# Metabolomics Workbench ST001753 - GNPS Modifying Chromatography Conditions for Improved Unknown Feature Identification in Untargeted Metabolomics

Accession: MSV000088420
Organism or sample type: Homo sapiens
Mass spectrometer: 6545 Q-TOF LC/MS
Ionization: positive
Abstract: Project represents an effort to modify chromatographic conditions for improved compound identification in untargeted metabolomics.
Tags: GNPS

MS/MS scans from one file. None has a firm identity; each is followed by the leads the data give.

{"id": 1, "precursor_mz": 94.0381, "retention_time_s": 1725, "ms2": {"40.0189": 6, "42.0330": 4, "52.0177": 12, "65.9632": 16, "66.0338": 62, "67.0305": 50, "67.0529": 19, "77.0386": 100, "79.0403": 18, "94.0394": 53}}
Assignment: By mass alone: 66.0338 C4H4N+, 52.0177 C3H2N+.

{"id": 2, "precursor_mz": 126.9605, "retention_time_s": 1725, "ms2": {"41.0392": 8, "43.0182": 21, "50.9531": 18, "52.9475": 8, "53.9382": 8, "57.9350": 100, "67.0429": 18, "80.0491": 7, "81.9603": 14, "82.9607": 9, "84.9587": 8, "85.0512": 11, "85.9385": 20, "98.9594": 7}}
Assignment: Reads as inorganic or metal-containing ion.

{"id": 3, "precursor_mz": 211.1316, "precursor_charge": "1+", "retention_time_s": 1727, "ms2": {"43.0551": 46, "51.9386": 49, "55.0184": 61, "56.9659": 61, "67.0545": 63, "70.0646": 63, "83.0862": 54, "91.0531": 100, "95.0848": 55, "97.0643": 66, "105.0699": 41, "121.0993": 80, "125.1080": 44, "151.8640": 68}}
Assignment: By mass alone: 105.0699 C8H9+, 97.0643 C6H9O+, 67.0545 C5H7+.

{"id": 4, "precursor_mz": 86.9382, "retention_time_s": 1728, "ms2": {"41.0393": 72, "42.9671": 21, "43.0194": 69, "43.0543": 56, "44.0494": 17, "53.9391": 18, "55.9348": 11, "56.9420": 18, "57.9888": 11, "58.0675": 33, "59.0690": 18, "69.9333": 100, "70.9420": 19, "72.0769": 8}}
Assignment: Unknown.

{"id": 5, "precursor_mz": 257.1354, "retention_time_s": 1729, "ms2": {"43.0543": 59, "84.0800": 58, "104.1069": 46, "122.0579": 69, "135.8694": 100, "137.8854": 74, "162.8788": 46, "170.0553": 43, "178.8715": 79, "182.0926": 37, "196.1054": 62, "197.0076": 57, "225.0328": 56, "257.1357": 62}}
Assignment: By mass alone: 170.0553 C6H8N3O3+, 104.1069 C5H14NO+, 43.0543 C3H7+. Often a marker: 104.1069 (choline); isomers are possible.

{"id": 6, "precursor_mz": 377.1231, "precursor_charge": "1+", "retention_time_s": 1736, "ms2": {"60.0812": 9, "85.0271": 8, "95.0852": [6, "C7H11+"], "113.0217": 12, "117.0708": 8, "130.9590": 9, "141.0175": [9, "C6H5O4+"], "145.0996": 20, "162.1328": 7, "173.0960": [100, "C12H13O+"], "191.1067": [6, "C12H15O2+"], "219.0988": 34, "310.2857": 8, "372.0703": 7}}
Assignment: Ion formula C19H21O8+; adduct and structure open. This scan alone may not settle the call.

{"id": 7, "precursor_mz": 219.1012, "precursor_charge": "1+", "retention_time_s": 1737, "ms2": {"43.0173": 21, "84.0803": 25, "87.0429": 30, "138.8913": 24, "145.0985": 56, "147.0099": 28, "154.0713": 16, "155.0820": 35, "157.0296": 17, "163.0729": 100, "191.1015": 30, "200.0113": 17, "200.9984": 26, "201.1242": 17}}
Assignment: By mass alone: 84.0803 C5H10N+, 43.0173 C2H3O+. Often a marker: 84.0803 (lysine or pipecolate immonium); isomers are possible.

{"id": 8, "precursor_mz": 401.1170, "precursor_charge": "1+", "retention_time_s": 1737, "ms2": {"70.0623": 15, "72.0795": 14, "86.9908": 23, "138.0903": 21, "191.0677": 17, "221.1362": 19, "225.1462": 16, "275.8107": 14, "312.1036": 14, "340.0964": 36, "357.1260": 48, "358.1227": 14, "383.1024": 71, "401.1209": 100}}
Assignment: Neutral losses: CO2 to 357.1260.

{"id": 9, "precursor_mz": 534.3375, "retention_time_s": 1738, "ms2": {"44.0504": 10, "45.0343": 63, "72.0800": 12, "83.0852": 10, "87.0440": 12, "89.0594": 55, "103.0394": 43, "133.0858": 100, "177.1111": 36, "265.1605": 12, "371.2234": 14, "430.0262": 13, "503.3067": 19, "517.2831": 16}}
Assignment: By mass alone: 133.0858 C6H13O3+, 89.0594 C4H9O2+, 87.0440 C4H7O2+, 83.0852 C6H11+. Often a marker: 133.0858 (polyethylene glycol unit), 89.0594 (polyethylene glycol unit); isomers are possible.

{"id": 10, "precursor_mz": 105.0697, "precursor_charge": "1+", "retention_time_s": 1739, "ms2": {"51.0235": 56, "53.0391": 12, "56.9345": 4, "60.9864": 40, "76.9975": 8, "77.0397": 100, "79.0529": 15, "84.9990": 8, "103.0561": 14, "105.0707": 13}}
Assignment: Ion formula probably C8H9+. The call may need more than this one scan.

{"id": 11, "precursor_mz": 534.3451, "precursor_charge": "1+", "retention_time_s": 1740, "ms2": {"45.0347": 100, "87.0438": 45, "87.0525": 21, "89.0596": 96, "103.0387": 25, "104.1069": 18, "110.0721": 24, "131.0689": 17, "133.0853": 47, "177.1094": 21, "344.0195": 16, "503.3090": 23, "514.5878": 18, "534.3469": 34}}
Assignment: By mass alone: 133.0853 C6H13O3+, 104.1069 C5H14NO+, 103.0387 C4H7O3+, 89.0596 C4H9O2+, 87.0438 C4H7O2+. Often a marker: 133.0853 (polyethylene glycol unit), 104.1069 (choline), 89.0596 (polyethylene glycol unit); isomers are possible.

{"id": 12, "precursor_mz": 459.2797, "precursor_charge": "1+", "retention_time_s": 1742, "ms2": {"45.0336": [48, "C2H5O+"], "89.0598": [100, "C4H9O2+"], "117.9593": 16, "123.0778": 17, "129.0995": 15, "131.0697": [26, "C6H11O3+"], "133.0847": [28, "C6H13O3+"], "136.0742": 16, "157.0050": 15, "177.1118": [28, "C8H17O4+"], "231.1651": 20, "299.1590": 17, "391.7542": 14, "406.8941": 21}}
Assignment: [M+H]+ of C20H42O11, probably decaethylene glycol, OCCOCCOCCOCCOCCOCCOCCOCCOCCOCCO. Likely class: Organooxygen compounds.
Ranked candidates for C20H42O11 [M+H]+: decaethylene glycol, OCCOCCOCCOCCOCCOCCOCCOCCOCCOCCO, p=0.83; other, p=0.17

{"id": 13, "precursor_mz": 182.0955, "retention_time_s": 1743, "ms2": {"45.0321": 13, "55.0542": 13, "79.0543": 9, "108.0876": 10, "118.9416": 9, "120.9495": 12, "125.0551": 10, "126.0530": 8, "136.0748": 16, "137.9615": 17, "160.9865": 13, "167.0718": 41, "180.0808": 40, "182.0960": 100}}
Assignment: By mass alone: 79.0543 C6H7+, 55.0542 C4H7+.

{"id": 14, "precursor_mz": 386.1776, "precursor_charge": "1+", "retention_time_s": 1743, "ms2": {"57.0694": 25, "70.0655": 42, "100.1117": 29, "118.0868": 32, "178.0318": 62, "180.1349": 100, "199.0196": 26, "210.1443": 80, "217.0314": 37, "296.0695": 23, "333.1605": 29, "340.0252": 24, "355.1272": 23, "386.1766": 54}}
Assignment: Neutral losses: C6H8O6 to 210.1443. By mass alone: 100.1117 C6H14N+, 70.0655 C4H8N+, 57.0694 C4H9+. Often a marker: 70.0655 (proline immonium); isomers are possible.

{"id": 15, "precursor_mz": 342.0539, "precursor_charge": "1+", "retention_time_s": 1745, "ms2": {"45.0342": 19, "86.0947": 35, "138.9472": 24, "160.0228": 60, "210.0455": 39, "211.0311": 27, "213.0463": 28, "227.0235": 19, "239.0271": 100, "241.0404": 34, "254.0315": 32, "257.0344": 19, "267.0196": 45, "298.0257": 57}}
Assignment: No annotation.
